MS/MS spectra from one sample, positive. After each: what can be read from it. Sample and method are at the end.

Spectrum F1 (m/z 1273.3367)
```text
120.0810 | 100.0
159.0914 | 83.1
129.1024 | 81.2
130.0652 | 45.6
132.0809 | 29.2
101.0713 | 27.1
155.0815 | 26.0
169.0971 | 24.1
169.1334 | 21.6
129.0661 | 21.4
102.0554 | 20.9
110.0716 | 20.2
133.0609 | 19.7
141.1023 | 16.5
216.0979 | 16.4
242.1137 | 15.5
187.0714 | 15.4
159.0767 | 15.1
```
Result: By mass alone: 132.0809 C9H10N+, 130.0652 C9H8N+, 129.1024 C6H13N2O+, 120.0810 C8H10N+, 101.0713 C4H9N2O+. It comes off at 0.4 min.

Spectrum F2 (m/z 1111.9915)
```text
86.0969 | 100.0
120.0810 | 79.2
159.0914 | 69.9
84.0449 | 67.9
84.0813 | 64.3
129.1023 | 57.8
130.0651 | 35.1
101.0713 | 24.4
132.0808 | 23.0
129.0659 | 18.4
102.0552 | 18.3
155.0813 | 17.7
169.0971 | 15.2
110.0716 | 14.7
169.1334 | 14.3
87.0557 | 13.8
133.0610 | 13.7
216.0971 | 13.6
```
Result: By mass alone: 129.1023 C6H13N2O+, 120.0810 C8H10N+, 86.0969 C5H12N+, 84.0813 C5H10N+, 84.0449 C4H6NO+. It comes off at 0.4 min.

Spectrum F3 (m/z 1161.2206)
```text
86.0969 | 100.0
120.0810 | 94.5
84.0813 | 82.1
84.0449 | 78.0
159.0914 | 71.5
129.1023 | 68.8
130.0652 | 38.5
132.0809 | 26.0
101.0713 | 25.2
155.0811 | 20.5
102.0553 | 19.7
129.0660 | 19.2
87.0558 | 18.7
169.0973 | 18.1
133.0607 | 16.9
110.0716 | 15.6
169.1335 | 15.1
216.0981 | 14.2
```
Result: By mass alone: 129.1023 C6H13N2O+, 120.0810 C8H10N+, 86.0969 C5H12N+, 84.0813 C5H10N+, 84.0449 C4H6NO+. It comes off at 0.4 min.

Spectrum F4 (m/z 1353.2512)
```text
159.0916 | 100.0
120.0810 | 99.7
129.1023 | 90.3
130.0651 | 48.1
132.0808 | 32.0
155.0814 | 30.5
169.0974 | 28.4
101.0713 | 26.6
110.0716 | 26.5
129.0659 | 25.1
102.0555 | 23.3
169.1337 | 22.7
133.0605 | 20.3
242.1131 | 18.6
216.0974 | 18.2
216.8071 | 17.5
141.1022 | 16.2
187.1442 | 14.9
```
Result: By mass alone: 169.0974 C8H13N2O2+, 132.0808 C9H10N+, 130.0651 C9H8N+, 129.1023 C6H13N2O+, 120.0810 C8H10N+. It comes off at 0.4 min.

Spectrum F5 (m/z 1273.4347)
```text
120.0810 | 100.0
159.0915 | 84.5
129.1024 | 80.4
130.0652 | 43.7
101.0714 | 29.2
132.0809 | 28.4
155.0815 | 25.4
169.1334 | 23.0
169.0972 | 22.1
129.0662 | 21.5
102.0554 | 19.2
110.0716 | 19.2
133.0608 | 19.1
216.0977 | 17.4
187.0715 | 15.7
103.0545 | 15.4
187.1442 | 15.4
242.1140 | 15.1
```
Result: By mass alone: 132.0809 C9H10N+, 130.0652 C9H8N+, 129.1024 C6H13N2O+, 120.0810 C8H10N+, 101.0714 C4H9N2O+. It comes off at 0.5 min.

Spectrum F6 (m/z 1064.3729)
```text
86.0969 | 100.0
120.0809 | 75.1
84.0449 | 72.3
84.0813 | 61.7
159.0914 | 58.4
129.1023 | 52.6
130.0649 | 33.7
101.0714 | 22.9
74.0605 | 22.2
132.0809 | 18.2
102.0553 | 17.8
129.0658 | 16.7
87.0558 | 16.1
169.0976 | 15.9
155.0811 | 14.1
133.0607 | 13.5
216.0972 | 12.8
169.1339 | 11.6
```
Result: By mass alone: 129.1023 C6H13N2O+, 120.0809 C8H10N+, 86.0969 C5H12N+, 84.0813 C5H10N+, 84.0449 C4H6NO+. It comes off at 0.5 min.

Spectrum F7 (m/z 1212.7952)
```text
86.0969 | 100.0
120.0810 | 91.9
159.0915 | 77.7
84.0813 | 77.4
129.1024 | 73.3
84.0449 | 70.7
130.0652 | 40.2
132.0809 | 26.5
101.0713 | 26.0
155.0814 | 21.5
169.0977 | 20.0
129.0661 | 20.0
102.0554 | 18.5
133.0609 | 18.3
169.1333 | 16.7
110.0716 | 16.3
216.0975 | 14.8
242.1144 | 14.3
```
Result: By mass alone: 129.1024 C6H13N2O+, 120.0810 C8H10N+, 86.0969 C5H12N+, 84.0813 C5H10N+, 84.0449 C4H6NO+. It comes off at 0.4 min.

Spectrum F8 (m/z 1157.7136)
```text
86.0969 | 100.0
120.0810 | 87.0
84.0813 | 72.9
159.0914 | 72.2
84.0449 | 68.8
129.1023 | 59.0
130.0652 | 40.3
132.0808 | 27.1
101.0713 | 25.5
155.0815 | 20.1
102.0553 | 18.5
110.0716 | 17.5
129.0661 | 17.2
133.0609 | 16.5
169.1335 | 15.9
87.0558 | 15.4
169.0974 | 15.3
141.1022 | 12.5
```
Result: By mass alone: 129.1023 C6H13N2O+, 120.0810 C8H10N+, 86.0969 C5H12N+, 84.0813 C5H10N+, 84.0449 C4H6NO+. It comes off at 0.5 min.

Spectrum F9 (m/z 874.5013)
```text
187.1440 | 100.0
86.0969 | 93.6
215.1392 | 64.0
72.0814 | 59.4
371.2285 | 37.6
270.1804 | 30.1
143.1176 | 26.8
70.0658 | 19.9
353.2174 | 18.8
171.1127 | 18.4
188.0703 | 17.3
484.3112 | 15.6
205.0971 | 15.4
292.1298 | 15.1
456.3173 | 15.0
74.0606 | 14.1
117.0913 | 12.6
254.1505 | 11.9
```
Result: By mass alone: 117.0913 C6H13O2+, 86.0969 C5H12N+, 74.0606 C3H8NO+, 72.0814 C4H10N+, 70.0658 C4H8N+. It comes off at 0.4 min.

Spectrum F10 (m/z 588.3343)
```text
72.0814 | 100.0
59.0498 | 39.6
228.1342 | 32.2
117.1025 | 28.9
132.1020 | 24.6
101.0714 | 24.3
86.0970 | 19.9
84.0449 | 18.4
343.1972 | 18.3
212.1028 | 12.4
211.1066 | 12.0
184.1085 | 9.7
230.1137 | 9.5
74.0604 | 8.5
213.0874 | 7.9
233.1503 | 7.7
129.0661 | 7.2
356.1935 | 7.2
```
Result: By mass alone: 132.1020 C6H14NO2+, 117.1025 C5H13N2O+, 101.0714 C4H9N2O+, 86.0970 C5H12N+, 72.0814 C4H10N+. It comes off at 0.3 min.

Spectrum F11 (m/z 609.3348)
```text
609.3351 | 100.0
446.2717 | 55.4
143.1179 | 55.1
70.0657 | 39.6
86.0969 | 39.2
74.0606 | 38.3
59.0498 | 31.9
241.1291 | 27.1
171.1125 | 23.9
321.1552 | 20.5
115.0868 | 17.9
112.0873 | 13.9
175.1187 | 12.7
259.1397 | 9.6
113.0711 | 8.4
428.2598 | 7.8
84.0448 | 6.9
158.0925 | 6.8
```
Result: Assigned ions: 143.1179 C7H15N2O+, 86.0969 C5H12N+, 74.0606 C3H8NO+, 70.0657 C4H8N+. C27H45N8O8+; most likely C27H44N8O8 as [M+H]+. No structure assigned. Confidence 0.98. It comes off at 0.3 min.
Possible structures for C27H44N8O8 [M+H]+ (probability): CC(C)CC(NC(=O)CN)C(=O)NC(C(=O)NC(CCCNC(=N)N)C(=O)NC(Cc1ccc(O)cc1)C(=O)O)C(C)O (in silico) (0.17) | none of these (0.83)

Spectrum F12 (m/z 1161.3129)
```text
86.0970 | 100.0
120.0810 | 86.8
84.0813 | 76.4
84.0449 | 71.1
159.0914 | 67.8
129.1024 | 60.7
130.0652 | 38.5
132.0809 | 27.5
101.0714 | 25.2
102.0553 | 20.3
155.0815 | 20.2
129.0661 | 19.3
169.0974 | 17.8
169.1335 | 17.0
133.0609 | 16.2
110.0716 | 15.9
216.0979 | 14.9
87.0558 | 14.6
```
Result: By mass alone: 129.1024 C6H13N2O+, 120.0810 C8H10N+, 86.0970 C5H12N+, 84.0813 C5H10N+, 84.0449 C4H6NO+. It comes off at 0.4 min.

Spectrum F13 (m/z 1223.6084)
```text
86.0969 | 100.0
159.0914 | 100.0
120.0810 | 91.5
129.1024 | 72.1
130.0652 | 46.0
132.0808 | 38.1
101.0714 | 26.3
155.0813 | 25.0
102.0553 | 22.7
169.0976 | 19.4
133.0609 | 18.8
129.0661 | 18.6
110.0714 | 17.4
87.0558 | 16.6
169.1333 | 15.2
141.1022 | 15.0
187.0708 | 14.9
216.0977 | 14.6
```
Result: By mass alone: 132.0808 C9H10N+, 130.0652 C9H8N+, 129.1024 C6H13N2O+, 120.0810 C8H10N+, 86.0969 C5H12N+. It comes off at 0.4 min.

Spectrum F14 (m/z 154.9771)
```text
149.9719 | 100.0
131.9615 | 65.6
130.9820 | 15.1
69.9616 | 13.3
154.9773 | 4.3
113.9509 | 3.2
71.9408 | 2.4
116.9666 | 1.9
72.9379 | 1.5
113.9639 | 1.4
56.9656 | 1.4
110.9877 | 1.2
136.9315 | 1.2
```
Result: Reads as inorganic or metal-containing ion. Confidence 0.80. It comes off at 0.3 min.

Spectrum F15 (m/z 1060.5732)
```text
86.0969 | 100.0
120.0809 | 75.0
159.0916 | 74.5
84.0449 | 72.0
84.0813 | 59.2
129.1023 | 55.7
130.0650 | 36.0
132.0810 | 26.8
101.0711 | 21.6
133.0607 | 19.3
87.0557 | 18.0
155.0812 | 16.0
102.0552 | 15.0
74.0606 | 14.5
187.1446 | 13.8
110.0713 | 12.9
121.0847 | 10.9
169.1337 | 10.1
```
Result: By mass alone: 129.1023 C6H13N2O+, 120.0809 C8H10N+, 86.0969 C5H12N+, 84.0813 C5H10N+, 84.0449 C4H6NO+. It comes off at 0.5 min.

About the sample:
Mass spectrometer: Q Exactive HF
Study design: Method validation of native metabolomics, where chymotrypsin is infused post-column to detect protein-small molecule binding. Runs include a cyanobacterial crude extract, blanks, QC and standards or purified compounds tested for binding.
Run type: standard
Dose: 10 ug/mL
Material: galinamide
Title: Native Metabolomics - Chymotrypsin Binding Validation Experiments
